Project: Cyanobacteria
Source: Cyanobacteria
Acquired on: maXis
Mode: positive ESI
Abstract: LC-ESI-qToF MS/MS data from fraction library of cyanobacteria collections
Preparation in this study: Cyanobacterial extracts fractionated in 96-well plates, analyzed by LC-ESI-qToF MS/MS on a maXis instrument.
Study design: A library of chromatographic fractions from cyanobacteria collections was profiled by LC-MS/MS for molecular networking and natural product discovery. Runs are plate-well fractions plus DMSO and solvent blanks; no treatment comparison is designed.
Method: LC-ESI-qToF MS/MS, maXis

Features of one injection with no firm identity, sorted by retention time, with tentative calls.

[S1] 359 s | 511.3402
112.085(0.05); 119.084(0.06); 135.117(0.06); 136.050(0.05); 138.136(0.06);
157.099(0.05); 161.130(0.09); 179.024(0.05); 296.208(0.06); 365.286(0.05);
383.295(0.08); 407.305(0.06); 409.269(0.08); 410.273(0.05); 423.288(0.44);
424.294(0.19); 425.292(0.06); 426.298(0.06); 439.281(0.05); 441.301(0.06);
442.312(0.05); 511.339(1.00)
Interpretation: Tentative composition C30H48NaO5+.
Peak formulas, by exact mass: 135.117 C10H15+ | 365.286 C26H37O+ | 511.339 C30H48NaO5+ (precursor)

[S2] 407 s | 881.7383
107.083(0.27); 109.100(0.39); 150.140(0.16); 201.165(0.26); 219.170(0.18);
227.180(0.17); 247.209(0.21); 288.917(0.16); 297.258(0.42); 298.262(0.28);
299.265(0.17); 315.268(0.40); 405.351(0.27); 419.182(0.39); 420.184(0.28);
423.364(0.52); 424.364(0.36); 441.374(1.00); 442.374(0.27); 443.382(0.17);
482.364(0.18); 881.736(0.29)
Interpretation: Tentative composition C60H97O4+. The call may need more than this one scan.
Peak formulas, by exact mass: 109.100 C8H13+ | 201.165 C15H21+ | 227.180 C17H23+ | 297.258 C22H33+ | 315.268 C22H35O+ | 405.351 C30H45+ | 423.364 C30H47O+ | 441.374 C30H49O2+ | 881.736 C60H97O4+ (precursor)

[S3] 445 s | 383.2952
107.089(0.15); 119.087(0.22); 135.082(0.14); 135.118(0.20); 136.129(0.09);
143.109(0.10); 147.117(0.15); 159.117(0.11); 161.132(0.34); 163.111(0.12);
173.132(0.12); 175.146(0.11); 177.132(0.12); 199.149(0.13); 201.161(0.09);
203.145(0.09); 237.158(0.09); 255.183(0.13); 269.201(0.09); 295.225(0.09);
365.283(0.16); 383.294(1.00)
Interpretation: Tentative composition C26H39O2+.
Peak formulas, by exact mass: 119.087 C9H11+ | 135.082 C9H11O+ | 135.118 C10H15+ | 147.117 C11H15+ | 159.117 C12H15+ | 161.132 C12H17+ | 163.111 C11H15O+ | 173.132 C13H17+ | 175.146 C13H19+ | 199.149 C15H19+ | 203.145 C14H19O+ | 365.283 C26H37O+ loss of H2O | 383.294 C26H39O2+ (precursor)

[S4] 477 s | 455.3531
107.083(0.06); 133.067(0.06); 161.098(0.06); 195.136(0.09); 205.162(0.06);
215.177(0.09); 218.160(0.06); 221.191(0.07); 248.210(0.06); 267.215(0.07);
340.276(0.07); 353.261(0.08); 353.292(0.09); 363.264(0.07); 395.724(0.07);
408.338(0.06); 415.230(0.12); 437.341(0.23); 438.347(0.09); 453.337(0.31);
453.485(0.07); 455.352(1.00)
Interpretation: Tentative composition C30H47O3+.

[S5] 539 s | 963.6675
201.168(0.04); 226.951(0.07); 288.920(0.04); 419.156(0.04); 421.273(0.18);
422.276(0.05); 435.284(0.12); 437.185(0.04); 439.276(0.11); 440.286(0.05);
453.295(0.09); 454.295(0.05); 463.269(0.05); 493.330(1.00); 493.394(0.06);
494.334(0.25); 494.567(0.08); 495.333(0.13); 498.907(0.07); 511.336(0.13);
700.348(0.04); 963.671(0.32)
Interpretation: Ion formula C60H92NaO8+; adduct and structure open. A better scan would help confirm this.
Peak formulas, by exact mass: 493.394 C30H53O5+ | 963.671 C60H92NaO8+ (precursor)
